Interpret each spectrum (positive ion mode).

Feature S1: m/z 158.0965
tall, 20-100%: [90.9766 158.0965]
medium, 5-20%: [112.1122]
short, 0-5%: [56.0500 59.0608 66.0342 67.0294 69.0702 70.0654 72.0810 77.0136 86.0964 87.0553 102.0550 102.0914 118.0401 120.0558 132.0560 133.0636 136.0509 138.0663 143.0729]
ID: Ion formula probably C11H12N+. The call may need more than this one scan. Elutes at 8.2 min.

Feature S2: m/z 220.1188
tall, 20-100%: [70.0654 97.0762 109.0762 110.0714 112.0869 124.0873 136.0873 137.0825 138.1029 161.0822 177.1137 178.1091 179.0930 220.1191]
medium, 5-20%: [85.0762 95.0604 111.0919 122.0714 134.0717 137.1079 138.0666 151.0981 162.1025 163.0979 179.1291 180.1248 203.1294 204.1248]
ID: Ion formula probably C10H14N5O+. Elutes at 7.6 min.
Annotated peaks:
  220.1191 C10H14N5O+ (precursor)
  179.0930 C8H11N4O+
  178.1091 C8H12N5+
  163.0979 C8H11N4+
  162.1025 C9H12N3+
  161.0822 C8H9N4+
  151.0981 C7H11N4+
  138.1029 C7H12N3+
  138.0666 C6H8N3O+
  137.1079 C8H13N2+
  137.0825 C6H9N4+
  136.0873 C7H10N3+
  134.0717 C7H8N3+
  124.0873 C6H10N3+
  122.0714 C6H8N3+
  112.0869 C5H10N3+
  111.0919 C6H11N2+
  110.0714 C5H8N3+
  109.0762 C6H9N2+
  97.0762 C5H9N2+
  95.0604 C5H7N2+
  85.0762 C4H9N2+
  70.0654 C4H8N+

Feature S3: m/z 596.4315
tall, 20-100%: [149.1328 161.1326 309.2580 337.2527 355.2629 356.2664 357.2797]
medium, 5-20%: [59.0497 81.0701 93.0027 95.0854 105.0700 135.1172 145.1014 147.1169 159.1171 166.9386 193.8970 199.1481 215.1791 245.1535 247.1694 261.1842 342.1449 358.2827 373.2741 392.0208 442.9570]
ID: Ion C37H58NO5+, likely [M+NH4]+ of C37H54O5; structure open. Elutes at 7.1 min.
Ranked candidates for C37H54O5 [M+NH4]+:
  CC(C)Cc1ccc(C(C)C(=O)OC2CCC3(C)C(CCC4C3CC(=O)C3(C)C(C(C)CCC(=O)O)CCC43)C2)cc1 (in silico): 0.18
  other: 0.82
Annotated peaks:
  373.2741 C24H37O3+
  357.2797 C24H37O2+
  355.2629 C24H35O2+
  337.2527 C24H33O+
  309.2580 C23H33+
  261.1842 C17H25O2+
  247.1694 C16H23O2+
  245.1535 C16H21O2+
  215.1791 C16H23+
  199.1481 C15H19+
  161.1326 C12H17+
  159.1171 C12H15+
  149.1328 C11H17+
  147.1169 C11H15+
  145.1014 C11H13+
  135.1172 C10H15+
  105.0700 C8H9+
  95.0854 C7H11+
  81.0701 C6H9+
  59.0497 C3H7O+

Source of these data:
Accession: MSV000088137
